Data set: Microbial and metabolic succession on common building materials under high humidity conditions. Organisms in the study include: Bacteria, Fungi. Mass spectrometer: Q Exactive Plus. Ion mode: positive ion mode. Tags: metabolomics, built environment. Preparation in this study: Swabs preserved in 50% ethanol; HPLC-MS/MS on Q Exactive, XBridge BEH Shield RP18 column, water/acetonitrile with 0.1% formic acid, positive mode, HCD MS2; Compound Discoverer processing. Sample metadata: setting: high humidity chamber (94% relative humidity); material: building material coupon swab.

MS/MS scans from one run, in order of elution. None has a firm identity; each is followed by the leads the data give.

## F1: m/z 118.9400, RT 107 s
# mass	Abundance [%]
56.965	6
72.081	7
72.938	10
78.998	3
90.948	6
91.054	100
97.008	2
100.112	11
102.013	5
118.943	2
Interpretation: No annotation.

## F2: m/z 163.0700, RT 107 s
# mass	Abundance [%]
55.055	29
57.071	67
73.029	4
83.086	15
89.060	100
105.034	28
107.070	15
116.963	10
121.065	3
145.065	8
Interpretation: By mass alone: 107.070 C4H11O3+, 89.060 C4H9O2+. Candidate ion formulas, none certain: C5H11N2O4+, score 0.43.

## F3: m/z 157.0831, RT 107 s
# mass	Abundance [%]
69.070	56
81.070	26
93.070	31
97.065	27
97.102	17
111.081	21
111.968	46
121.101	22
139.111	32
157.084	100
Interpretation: Ion formula probably C6H14NaO3+. A better scan would help confirm this.

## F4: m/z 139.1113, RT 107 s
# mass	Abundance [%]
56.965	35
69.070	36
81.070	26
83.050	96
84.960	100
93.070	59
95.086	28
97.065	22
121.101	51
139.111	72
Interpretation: Ion formula C9H15O+; adduct and structure open.
Ranked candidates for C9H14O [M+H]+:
0.14 Trans,cis-2,6-Nonadienal, CCC=CCCC=CC=O
0.05 7-methyloct-6-en-1-yn-3-ol, C#CC(O)CCC=C(C)C
0.05 CC(C)C1C=CC(=O)CC1
0.76 something else
Peaks:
69.070 C5H9+ (loss of C4H6O)
81.070 C6H9+ (loss of C3H6O)
83.050 C5H7O+ (loss of C4H8)
93.070 C7H9+ (loss of C2H6O)
95.086 C7H11+ (loss of C2H4O)
97.065 C6H9O+ (loss of C3H6)
121.101 C9H13+ (loss of H2O)
139.111 C9H15O+ precursor

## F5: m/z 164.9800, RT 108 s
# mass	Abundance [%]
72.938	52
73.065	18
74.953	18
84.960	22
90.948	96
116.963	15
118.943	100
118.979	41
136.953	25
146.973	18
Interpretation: Likely inorganic or metal-containing ion.

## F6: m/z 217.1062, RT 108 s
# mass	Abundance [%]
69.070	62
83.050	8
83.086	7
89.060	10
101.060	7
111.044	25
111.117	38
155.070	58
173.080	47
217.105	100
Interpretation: Candidate ion formulas, none certain: C10H17O5+, score 0.77; C9H14N4NaO+, score 0.23. Top candidate: [M+H]+ of C10H16O5. Assuming C10H17O5+: peaks explained: 173.080 C8H13O4+, 155.070 C8H11O3+, 111.117 C8H15+, 111.044 C6H7O2+, 101.060 C5H9O2+, 89.060 C4H9O2+, 83.086 C6H11+, 83.050 C5H7O+, 69.070 C5H9+.

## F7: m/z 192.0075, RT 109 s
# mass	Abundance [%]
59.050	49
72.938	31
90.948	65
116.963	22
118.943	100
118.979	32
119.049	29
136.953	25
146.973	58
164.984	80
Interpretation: Likely inorganic or metal-containing ion.

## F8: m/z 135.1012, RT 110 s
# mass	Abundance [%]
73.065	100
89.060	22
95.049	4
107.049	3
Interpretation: Likely 2-(2-Ethoxyethoxy)ethanol, CCOCCOCCO (C6H14O3, [M+H]+).
Ranked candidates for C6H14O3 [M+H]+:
0.80 2-(2-Ethoxyethoxy)ethanol, CCOCCOCCO
0.20 something else
Peaks:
73.065 C4H9O+ from *CCOCC
89.060 C4H9O2+ (loss of C2H6O)

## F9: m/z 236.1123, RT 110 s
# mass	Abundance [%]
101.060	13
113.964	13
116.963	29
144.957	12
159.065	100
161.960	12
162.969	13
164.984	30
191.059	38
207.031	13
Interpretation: Tentatively triacetin, CC(=O)OCC(COC(C)=O)OC(C)=O or a related isomer (C9H14O6, [M+NH4]+).

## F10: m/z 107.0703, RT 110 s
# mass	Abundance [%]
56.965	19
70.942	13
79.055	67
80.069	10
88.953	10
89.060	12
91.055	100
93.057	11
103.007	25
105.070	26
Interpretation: Ion formula C4H11O3+; adduct and structure open. Some main peaks are unassigned, so the spectrum may be mixed.

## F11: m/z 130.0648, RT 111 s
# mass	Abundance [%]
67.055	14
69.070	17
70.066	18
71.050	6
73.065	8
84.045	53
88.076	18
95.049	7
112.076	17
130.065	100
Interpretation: Ion formula probably C9H8N+. The call may need more than this one scan.

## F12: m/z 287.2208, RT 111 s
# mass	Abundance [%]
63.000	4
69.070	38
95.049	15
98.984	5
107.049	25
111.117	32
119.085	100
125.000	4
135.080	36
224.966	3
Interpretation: Likely 2,2,4-Trimethyl-1,3-pentadienol diisobutyrate, CC(C)C(=O)OCC(C)(C)C(OC(=O)C(C)C)C(C)C (C16H30O4, [M+H]+).
Ranked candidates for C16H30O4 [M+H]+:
0.81 2,2,4-Trimethyl-1,3-pentadienol diisobutyrate, CC(C)C(=O)OCC(C)(C)C(OC(=O)C(C)C)C(C)C
0.19 something else
Peaks:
69.070 C5H9+
95.049 C6H7O+
107.049 C7H7O+
111.117 C8H15+
119.085 C9H11+
135.080 C9H11O+

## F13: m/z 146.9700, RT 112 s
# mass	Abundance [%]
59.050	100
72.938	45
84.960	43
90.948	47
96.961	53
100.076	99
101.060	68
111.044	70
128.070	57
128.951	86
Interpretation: No annotation.

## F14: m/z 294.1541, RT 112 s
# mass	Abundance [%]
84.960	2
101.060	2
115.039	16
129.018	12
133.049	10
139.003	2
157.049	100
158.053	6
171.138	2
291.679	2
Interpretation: Likely Triethyl citrate, CCOC(=O)CC(O)(CC(=O)OCC)C(=O)OCC (C12H20O7, [M+NH4]+). Likely class: Carboxylic acids and derivatives.
Ranked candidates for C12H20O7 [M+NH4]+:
0.87 Triethyl citrate, CCOC(=O)CC(O)(CC(=O)OCC)C(=O)OCC
0.13 something else
Peaks:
115.039 C5H7O3+
129.018 C5H5O4+
133.049 C5H9O4+
157.049 C7H9O4+

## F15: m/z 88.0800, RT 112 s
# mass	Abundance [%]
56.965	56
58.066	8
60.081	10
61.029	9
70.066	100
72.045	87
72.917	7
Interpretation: Unknown.
